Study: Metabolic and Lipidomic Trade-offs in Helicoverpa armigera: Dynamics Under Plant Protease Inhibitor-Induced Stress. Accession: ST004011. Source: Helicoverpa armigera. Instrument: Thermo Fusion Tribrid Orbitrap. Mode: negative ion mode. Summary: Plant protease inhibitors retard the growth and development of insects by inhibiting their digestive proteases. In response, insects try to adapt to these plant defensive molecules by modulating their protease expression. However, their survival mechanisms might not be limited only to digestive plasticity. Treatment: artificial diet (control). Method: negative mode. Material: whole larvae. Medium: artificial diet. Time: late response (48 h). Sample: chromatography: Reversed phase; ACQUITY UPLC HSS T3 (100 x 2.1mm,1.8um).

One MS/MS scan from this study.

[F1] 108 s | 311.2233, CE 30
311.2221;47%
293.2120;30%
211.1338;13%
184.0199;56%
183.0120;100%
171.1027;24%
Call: Composition C18H31O4-; not identified further. May be an in-source fragment. The spectrum may be mixed.
